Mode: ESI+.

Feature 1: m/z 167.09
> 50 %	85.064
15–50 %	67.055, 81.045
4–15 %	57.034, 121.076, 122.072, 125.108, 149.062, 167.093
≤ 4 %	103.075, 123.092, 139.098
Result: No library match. Formula: undetermined. By mass alone: 67.055 C5H7+. Retention 7.4 min.

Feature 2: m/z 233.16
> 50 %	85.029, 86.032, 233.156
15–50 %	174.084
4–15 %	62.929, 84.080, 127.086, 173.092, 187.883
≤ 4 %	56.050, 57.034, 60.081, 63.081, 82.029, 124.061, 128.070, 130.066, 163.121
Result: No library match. Formula: undetermined. By mass alone: 173.092 C7H13N2O3+. Retention 7.5 min.

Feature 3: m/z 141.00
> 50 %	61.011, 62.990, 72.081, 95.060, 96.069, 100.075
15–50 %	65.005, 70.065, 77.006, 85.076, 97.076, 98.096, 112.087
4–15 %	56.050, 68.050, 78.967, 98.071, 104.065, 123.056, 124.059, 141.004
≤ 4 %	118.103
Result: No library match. Formula: undetermined. Retention 7.5 min.

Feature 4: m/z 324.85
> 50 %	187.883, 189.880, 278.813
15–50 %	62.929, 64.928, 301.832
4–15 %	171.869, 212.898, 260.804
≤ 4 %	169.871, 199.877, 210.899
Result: Likely inorganic or metal-containing ion. Confidence 0.80. Retention 7.5 min.

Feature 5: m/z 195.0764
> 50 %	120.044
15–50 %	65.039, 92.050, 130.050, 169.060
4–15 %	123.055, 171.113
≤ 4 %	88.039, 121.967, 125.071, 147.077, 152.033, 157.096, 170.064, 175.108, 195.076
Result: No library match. Formula: undetermined. By mass alone: 120.044 C7H6NO+, 92.050 C6H6N+, 65.039 C5H5+. Retention 7.4 min.

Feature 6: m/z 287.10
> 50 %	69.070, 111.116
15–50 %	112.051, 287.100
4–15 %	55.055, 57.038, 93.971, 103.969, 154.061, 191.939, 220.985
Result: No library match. Formula: undetermined. By mass alone: 154.061 C6H8N3O2+, 69.070 C5H9+, 55.055 C4H7+. Retention 7.5 min.

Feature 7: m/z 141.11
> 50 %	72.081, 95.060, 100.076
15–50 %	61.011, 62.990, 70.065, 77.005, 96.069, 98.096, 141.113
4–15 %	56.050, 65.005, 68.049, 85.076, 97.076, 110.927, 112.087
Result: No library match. Formula: undetermined. By mass alone: 72.081 C4H10N+. Retention 7.4 min.

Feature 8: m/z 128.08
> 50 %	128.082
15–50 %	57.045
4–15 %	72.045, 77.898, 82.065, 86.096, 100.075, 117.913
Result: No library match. Formula: undetermined. By mass alone: 100.075 C5H10NO+, 72.045 C3H6NO+. Retention 7.5 min.

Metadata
Species: Homo sapiens
Acquired on: Q Exactive
Preparation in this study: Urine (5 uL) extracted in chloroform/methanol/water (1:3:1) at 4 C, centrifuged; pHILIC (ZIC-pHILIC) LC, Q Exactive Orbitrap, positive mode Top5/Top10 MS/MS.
Sample: material: urine; smoking: NonSmoker; method: pHILIC, Q Exactive, positive mode MS/MS; extract: chloroform/methanol/water (1:3:1); clinical group: resistant hypertension patients
Data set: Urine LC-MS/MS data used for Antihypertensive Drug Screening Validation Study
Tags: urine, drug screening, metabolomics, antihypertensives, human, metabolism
